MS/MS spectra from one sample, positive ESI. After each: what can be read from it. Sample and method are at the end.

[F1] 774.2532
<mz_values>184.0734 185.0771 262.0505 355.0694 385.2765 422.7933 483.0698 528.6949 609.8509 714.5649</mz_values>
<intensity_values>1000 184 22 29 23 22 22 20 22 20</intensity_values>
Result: Likely siloxane background ion. This scan alone may not settle the call. Observed at 19.8 min.

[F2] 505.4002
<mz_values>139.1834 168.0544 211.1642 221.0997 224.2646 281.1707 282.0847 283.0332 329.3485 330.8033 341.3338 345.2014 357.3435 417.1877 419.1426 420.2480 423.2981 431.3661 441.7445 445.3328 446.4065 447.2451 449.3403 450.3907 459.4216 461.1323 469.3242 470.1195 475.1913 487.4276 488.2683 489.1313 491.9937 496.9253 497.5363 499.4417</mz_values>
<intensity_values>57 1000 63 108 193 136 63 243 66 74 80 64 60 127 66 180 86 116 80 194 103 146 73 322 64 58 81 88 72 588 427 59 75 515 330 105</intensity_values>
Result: Tentative composition C30H53N2O4+. This scan alone may not settle the call. Observed at 19.8 min.

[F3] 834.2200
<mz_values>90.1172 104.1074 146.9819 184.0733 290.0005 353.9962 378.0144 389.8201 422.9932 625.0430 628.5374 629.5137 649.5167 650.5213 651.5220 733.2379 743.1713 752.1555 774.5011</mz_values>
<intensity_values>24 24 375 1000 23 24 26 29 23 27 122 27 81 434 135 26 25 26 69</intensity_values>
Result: Likely siloxane background ion. This scan alone may not settle the call. Observed at 19.9 min.

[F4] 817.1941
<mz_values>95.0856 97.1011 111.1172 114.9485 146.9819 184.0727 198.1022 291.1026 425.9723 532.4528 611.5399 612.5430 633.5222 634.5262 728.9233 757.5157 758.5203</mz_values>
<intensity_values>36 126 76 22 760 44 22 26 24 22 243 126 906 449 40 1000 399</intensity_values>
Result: Fragments with one fitting formula: 111.1172 C8H15+, 97.1011 C7H13+. No confident formula. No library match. Observed at 19.9 min.

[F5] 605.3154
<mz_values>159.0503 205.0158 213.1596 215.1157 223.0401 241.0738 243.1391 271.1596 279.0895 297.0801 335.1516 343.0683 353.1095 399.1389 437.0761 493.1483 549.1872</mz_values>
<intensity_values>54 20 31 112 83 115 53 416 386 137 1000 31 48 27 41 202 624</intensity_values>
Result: The ion is C33H51O6P2+. This scan alone may not settle the call. Observed at 20.1 min.

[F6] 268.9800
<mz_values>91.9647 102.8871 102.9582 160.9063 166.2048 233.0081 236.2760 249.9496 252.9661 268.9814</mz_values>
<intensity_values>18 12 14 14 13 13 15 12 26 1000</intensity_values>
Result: Likely inorganic or metal-containing ion. This scan alone may not settle the call. Observed at 20.4 min.

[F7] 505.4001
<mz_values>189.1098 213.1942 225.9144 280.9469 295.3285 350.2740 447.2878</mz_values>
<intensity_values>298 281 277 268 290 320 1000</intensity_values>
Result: Tentative composition C30H53N2O4+. This scan alone may not settle the call. Observed at 20.6 min.

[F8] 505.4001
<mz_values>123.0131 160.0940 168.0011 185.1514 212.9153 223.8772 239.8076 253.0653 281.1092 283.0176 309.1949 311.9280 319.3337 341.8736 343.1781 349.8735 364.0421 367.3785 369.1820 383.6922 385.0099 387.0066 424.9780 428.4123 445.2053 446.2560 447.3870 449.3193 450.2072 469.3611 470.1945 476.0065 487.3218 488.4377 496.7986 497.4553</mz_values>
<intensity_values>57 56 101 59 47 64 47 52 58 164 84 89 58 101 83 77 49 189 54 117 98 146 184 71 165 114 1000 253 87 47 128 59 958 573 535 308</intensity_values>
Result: Tentative composition C30H53N2O4+. This scan alone may not settle the call. Observed at 20.6 min.

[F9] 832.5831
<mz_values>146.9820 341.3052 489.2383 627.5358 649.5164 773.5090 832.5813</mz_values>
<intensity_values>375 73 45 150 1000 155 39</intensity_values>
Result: Tentatively the lipid PC 38:4 (C46H84NO8P, [M+Na]+). Observed at 20.7 min.
Fragment ions: m/z 146.9820 C2H5NaO4P+; m/z 341.3052 C21H41O3+; m/z 489.2383 C25H39NaO6P+; m/z 773.5090 C43H75NaO8P+ (C3H9N lost); m/z 832.5813 precursor

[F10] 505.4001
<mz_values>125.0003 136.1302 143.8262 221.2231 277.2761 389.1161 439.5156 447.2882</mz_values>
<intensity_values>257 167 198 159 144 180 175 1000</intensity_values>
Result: Tentative composition C30H53N2O4+. This scan alone may not settle the call. Much of the strong signal is not assigned to this ion. Observed at 20.7 min.

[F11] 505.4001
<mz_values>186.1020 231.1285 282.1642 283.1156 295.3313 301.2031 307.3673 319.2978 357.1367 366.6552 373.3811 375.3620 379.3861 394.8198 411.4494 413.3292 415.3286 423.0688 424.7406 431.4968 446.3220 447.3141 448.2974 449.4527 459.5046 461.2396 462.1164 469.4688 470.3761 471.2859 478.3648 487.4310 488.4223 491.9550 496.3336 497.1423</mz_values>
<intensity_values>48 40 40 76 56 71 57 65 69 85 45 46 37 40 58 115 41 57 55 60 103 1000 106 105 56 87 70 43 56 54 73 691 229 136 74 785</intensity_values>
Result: Tentative composition C30H53N2O4+. This scan alone may not settle the call. Much of the strong signal is not assigned to this ion. Observed at 20.7 min.

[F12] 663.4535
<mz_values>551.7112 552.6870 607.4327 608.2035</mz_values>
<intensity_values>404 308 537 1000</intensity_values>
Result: The ion is C42H64O4P+. This scan alone may not settle the call. Much of the strong signal is not assigned to this ion. Observed at 20.9 min.

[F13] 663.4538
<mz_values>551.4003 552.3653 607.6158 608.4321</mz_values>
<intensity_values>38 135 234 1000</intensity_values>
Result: [M+H]+ of C42H63O4P, probably Tris(2,4-di-tert-butylphenyl)phosphate, CC(C)(C)c1ccc(OP(=O)(Oc2ccc(C(C)(C)C)cc2C(C)(C)C)Oc2ccc(C(C)(C)C)cc2C(C)(C)C)c(C(C)(C)C)c1. This scan alone may not settle the call. Observed at 21.1 min.
Chance of each structure for C42H63O4P [M+H]+: Tris(2,4-di-tert-butylphenyl)phosphate, CC(C)(C)c1ccc(OP(=O)(Oc2ccc(C(C)(C)C)cc2C(C)(C)C)Oc2ccc(C(C)(C)C)cc2C(C)(C)C)c(C(C)(C)C)c1 (0.78); not listed (0.22)

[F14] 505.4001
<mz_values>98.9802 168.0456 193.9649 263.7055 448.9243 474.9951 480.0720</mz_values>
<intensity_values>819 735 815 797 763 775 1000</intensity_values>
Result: Tentative composition C30H53N2O4+. This scan alone may not settle the call. Observed at 21.3 min.

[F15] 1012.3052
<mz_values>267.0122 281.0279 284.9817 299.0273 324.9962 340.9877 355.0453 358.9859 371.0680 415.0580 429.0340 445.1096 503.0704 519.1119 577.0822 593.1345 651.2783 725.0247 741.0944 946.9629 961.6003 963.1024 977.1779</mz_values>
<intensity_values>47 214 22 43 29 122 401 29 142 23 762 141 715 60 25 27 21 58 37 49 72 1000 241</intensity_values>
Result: Likely siloxane background ion. This scan alone may not settle the call. Observed at 21.4 min.

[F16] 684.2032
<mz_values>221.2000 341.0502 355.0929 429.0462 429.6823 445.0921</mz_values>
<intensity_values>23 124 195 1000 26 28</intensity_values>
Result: Likely siloxane background ion. This scan alone may not settle the call. Observed at 21.6 min.

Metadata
Species: Homo sapiens
MS platform: LTQ Velos ETD
This injection: material: cerebrospinal fluid; method: lipidomics LC-MS/MS positive mode; clinical group: reference population (no known metabolic disease)
Title: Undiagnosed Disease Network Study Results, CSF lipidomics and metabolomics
